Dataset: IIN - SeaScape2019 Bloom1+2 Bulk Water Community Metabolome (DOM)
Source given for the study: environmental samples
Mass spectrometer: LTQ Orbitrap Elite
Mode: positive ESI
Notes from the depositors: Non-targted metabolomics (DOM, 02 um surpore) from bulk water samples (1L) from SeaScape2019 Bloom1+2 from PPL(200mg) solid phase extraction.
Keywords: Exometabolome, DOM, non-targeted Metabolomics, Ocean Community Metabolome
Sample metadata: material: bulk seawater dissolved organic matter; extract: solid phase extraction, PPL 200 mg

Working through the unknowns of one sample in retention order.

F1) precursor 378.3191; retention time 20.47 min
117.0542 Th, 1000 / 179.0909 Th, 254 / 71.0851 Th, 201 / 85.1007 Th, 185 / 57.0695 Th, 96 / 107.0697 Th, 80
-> Tentatively methyl 2-[2-(2-tridecoxyethoxy)ethoxy]acetate, CCCCCCCCCCCCCOCCOCCOCC(=O)OC or a related isomer (C20H40O5, [M+NH4]+).
Ranked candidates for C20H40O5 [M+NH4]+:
- methyl 2-[2-(2-tridecoxyethoxy)ethoxy]acetate, CCCCCCCCCCCCCOCCOCCOCC(=O)OC: 0.53
- something else: 0.47
Fragment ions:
- 179.0909 C7H15O5+ loss of C13H29N
- 117.0542 C5H9O3+
- 107.0697 C4H11O3+
- 85.1007 C6H13+
- 71.0851 C5H11+
- 57.0695 C4H9+

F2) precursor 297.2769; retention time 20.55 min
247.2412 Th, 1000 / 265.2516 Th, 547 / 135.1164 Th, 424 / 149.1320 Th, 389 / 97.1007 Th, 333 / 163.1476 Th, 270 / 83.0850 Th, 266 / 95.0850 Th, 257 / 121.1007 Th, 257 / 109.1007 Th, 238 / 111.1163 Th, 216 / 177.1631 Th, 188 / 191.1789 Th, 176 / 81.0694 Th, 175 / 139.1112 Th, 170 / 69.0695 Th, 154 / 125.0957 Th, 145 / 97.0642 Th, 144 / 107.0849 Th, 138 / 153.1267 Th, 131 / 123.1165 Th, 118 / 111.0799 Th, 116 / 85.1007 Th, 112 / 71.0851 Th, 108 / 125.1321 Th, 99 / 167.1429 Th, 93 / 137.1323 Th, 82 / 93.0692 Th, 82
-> Ion C19H37O2+, likely [M+H]+ of C19H36O2; structure open.
Fragment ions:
- 265.2516 C18H33O+ loss of CH4O
- 247.2412 C18H31+ loss of CH6O2
- 167.1429 C11H19O+ loss of C8H18O
- 163.1476 C12H19+ loss of C7H18O2
- 153.1267 C10H17O+ loss of C9H20O
- 149.1320 C11H17+ loss of C8H20O2
- 139.1112 C9H15O+ loss of C10H22O
- 137.1323 C10H17+ loss of C9H20O2
- 135.1164 C10H15+ loss of C9H22O2
- 125.1321 C9H17+ loss of C10H20O2
- 125.0957 C8H13O+ loss of C11H24O
- 123.1165 C9H15+ loss of C10H22O2
- 121.1007 C9H13+ loss of C10H24O2
- 111.1163 C8H15+ loss of C11H22O2
- 111.0799 C7H11O+ loss of C12H26O
- 109.1007 C8H13+ loss of C11H24O2
- 107.0849 C8H11+ loss of C11H26O2
- 97.1007 C7H13+
- 97.0642 C6H9O+
- 95.0850 C7H11+
- 93.0692 C7H9+
- 85.1007 C6H13+
- 83.0850 C6H11+
- 81.0694 C6H9+
- 71.0851 C5H11+
- 69.0695 C5H9+

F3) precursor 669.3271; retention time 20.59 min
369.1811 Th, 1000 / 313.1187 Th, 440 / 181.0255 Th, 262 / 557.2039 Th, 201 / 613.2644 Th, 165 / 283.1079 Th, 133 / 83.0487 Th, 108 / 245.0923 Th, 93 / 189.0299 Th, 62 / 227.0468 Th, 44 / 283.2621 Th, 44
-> Ion formula probably C34H55O9P2+. The call may need more than this one scan.
Ranked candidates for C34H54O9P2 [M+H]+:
- COP(=O)(OCC1(CO)COP(=O)(Oc2ccc(C(C)(C)C)cc2C(C)(C)C)OC1)Oc1ccc(C(C)(C)C)cc1C(C)(C)C (in silico): 0.10
- something else: 0.90
Fragment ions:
- 613.2644 C30H47O9P2+ loss of C4H8
- 557.2039 C26H39O9P2+ loss of C8H16
- 369.1811 C19H30O5P+
- 313.1187 C15H22O5P+
- 283.2621 C18H35O2+
- 283.1079 C14H20O4P+
- 245.0923 C11H18O4P+
- 227.0468 C10H12O4P+
- 189.0299 C7H10O4P+
- 181.0255 C5H10O5P+
- 83.0487 C5H7O+

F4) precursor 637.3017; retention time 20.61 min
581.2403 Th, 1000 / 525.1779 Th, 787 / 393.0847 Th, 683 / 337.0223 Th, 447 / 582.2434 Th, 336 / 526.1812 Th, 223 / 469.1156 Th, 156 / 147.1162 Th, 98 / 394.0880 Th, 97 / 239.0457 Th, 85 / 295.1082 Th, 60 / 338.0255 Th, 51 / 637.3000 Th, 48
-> Ion formula probably C33H51O8P2+.
Ranked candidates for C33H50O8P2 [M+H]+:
- CC(C)(C)c1ccc(OP2(=O)OCC3(CO2)COP(=O)(Oc2ccc(C(C)(C)C)cc2C(C)(C)C)OC3)c(C(C)(C)C)c1: 0.47
- something else: 0.53
Fragment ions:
- 637.3000 precursor
- 581.2403 C29H43O8P2+ loss of C4H8
- 525.1779 C25H35O8P2+ loss of C8H16
- 469.1156 C21H27O8P2+ loss of C12H24
- 393.0847 C15H23O8P2+
- 337.0223 C11H15O8P2+
- 295.1082 C15H20O4P+
- 239.0457 C11H12O4P+
- 147.1162 C11H15+

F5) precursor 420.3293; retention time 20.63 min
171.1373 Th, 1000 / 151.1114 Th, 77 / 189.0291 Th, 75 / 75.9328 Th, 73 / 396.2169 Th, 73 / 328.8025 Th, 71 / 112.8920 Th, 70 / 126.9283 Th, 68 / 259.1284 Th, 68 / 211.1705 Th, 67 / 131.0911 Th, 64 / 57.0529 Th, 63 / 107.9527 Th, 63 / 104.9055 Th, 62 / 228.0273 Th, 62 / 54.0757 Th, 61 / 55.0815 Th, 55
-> Ion formula probably C22H46NO6+.
Ranked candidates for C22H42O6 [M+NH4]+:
- Triethylene glycol bis(2-ethylhexanoate), CCCCC(CC)C(=O)OCCOCCOCCOC(=O)C(CC)CCCC: 0.14
- something else: 0.86
Fragment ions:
- 171.1373 C10H19O2+
- 151.1114 C10H15O+

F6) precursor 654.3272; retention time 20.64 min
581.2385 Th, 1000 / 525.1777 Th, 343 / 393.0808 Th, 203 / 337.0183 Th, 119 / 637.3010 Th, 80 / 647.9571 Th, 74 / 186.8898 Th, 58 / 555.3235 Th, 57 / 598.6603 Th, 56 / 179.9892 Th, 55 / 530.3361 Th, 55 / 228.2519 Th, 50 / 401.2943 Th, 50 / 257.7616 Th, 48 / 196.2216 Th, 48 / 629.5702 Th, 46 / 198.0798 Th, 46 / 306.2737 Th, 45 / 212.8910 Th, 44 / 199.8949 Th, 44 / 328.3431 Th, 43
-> Ion formula probably C33H54NO8P2+.
Ranked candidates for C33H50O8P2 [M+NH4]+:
- CC(C)(C)c1ccc(OP2(=O)OCC3(CO2)COP(=O)(Oc2ccc(C(C)(C)C)cc2C(C)(C)C)OC3)c(C(C)(C)C)c1: 0.33
- something else: 0.67
Fragment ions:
- 637.3010 C33H51O8P2+ loss of NH3
- 581.2385 C29H43O8P2+ loss of C4H11N
- 530.3361 C31H49NO4P+ loss of C2H5O4P
- 525.1777 C25H35O8P2+ loss of C8H19N

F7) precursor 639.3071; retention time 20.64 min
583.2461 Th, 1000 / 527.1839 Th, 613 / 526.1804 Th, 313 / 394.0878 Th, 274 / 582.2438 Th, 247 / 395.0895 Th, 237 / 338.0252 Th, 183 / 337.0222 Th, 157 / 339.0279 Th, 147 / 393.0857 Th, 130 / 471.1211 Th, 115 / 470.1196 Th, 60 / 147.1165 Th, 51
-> Neutral losses: C4H8 to 583.2461. By mass alone: 147.1165 C11H15+.

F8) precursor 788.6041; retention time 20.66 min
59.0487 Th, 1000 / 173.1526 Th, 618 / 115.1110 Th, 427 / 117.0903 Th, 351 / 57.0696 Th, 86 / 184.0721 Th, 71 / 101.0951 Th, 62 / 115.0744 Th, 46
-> Ion C40H86NO13+, likely [M+NH4]+ of C40H82O13; structure open. Likely class: Organooxygen compounds.
Ranked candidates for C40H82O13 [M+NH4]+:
- CCCCOCC(C)OCC(C)OCC(C)OCC(C)OCC(C)OCC(C)OCC(C)OCC(C)OCC(C)OCC(C)OCC(C)OCC(C)O: 0.40
- CCCCOC(C)COC(C)COC(C)COC(C)COC(C)COC(C)COC(C)COC(C)COC(C)COC(C)COC(C)COC(C)CO: 0.26
- something else: 0.34
Fragment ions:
- 173.1526 C10H21O2+
- 117.0903 C6H13O2+
- 115.1110 C7H15O+
- 115.0744 C6H11O2+
- 101.0951 C6H13O+
- 59.0487 C3H7O+
- 57.0696 C4H9+

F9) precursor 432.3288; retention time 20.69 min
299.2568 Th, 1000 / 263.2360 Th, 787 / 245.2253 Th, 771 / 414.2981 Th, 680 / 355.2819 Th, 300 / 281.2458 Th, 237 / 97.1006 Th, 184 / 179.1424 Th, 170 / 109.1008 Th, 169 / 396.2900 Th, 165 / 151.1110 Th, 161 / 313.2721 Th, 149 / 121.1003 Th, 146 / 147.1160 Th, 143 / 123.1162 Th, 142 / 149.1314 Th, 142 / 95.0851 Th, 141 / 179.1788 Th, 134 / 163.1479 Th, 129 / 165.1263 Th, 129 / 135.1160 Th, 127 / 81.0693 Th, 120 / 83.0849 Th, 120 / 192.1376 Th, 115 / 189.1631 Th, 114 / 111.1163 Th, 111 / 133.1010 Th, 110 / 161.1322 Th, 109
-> Ion formula probably C23H46NO6+.
Fragment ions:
- 355.2819 C21H39O4+ loss of C2H7NO2
- 313.2721 C19H37O3+ loss of C4H9NO3
- 299.2568 C18H35O3+ loss of C5H11NO3
- 281.2458 C18H33O2+ loss of C5H13NO4
- 192.1376 C12H18NO+
- 189.1631 C14H21+
- 179.1788 C13H23+
- 179.1424 C12H19O+
- 165.1263 C11H17O+
- 163.1479 C12H19+
- 161.1322 C12H17+
- 151.1110 C10H15O+
- 149.1314 C11H17+
- 147.1160 C11H15+
- 135.1160 C10H15+
- 133.1010 C10H13+
- 123.1162 C9H15+
- 121.1003 C9H13+
- 111.1163 C8H15+
- 109.1008 C8H13+
- 97.1006 C7H13+
- 95.0851 C7H11+
- 83.0849 C6H11+
- 81.0693 C6H9+

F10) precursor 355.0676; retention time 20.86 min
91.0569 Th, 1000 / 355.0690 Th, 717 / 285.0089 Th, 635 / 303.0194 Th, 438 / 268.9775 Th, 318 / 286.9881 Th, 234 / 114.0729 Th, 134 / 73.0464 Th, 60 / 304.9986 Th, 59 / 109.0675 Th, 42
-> Reads as siloxane background ion. A better scan would help confirm this.

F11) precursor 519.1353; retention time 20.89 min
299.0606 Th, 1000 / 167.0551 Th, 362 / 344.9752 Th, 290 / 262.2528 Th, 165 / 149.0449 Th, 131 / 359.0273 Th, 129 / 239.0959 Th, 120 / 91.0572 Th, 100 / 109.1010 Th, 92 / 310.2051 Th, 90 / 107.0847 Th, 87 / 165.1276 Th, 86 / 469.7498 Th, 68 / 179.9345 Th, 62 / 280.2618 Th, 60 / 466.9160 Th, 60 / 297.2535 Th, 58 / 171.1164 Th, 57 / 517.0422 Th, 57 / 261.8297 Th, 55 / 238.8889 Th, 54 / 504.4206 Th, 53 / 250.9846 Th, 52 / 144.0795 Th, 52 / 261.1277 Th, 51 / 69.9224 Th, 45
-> Reads as siloxane background ion.

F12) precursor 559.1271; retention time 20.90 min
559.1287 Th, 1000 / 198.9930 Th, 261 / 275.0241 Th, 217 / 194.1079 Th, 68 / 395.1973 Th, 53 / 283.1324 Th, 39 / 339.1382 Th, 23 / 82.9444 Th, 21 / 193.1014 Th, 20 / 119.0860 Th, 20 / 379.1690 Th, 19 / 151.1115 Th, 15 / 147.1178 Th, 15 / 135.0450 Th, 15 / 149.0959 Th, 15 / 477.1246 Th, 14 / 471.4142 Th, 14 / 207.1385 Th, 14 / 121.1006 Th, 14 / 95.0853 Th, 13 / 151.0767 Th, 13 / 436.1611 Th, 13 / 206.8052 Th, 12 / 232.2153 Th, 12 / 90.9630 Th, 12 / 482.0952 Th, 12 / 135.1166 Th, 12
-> By mass alone: 151.1115 C10H15O+, 149.0959 C10H13O+, 121.1006 C9H13+.

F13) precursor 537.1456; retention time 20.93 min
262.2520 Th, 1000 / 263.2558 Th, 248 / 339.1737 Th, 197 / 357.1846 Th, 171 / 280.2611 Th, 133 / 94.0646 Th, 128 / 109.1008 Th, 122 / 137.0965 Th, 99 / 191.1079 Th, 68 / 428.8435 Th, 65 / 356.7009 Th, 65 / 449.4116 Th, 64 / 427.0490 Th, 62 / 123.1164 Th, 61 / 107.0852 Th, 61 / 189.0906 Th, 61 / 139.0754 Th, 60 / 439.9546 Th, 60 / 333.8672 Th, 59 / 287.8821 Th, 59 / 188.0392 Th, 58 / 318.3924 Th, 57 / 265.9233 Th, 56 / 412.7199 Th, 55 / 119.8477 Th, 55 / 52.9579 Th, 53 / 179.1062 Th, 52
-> By mass alone: 123.1164 C9H15+, 109.1008 C8H13+, 107.0852 C8H11+, 94.0646 C6H8N+.

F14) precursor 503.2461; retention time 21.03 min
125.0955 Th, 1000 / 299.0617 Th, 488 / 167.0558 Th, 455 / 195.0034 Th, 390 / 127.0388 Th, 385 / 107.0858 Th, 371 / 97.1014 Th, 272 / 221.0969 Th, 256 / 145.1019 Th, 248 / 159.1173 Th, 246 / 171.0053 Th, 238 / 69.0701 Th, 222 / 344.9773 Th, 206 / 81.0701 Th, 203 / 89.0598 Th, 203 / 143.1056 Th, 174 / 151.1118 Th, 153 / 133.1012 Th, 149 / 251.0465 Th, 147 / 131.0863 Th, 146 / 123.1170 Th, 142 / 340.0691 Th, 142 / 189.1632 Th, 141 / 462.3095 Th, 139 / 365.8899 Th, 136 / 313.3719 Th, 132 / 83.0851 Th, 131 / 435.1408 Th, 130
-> By mass alone: 167.0558 C6H7N4O2+, 133.1012 C10H13+, 127.0388 C6H7O3+, 125.0955 C8H13O+, 89.0598 C4H9O2+, 83.0851 C6H11+, 81.0701 C6H9+, 69.0701 C5H9+.

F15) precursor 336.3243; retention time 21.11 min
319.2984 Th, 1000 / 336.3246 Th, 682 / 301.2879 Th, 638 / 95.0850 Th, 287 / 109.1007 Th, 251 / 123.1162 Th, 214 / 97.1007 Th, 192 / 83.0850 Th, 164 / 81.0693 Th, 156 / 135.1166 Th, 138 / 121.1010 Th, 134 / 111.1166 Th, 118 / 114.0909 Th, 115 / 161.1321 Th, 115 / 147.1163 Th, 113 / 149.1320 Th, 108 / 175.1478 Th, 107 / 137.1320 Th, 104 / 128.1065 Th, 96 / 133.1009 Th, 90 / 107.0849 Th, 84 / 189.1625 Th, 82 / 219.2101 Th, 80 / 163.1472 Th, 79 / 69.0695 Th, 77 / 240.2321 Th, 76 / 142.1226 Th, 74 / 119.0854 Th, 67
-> Tentatively the lipid FA 22:2 amide (C22H41NO, [M+H]+).
Fragment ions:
- 336.3246 precursor
- 319.2984 C22H39O+ loss of NH3
- 301.2879 C22H37+ loss of H2O + NH3
- 240.2321 C15H30NO+ loss of C7H12
- 219.2101 C16H27+ loss of C6H15NO
- 175.1478 C13H19+ loss of C9H23NO
- 163.1472 C12H19+ loss of C10H23NO
- 161.1321 C12H17+ loss of C10H25NO
- 149.1320 C11H17+ loss of C11H25NO
- 147.1163 C11H15+ loss of C11H27NO
- 142.1226 C8H16NO+ loss of C14H26
- 137.1320 C10H17+ loss of C12H25NO
- 135.1166 C10H15+
- 133.1009 C10H13+
- 128.1065 C7H14NO+
- 123.1162 C9H15+
- 121.1010 C9H13+
- 119.0854 C9H11+
- 114.0909 C6H12NO+
- 111.1166 C8H15+
- 109.1007 C8H13+
- 107.0849 C8H11+
- 97.1007 C7H13+
- 95.0850 C7H11+
- 83.0850 C6H11+
- 81.0693 C6H9+
- 69.0695 C5H9+
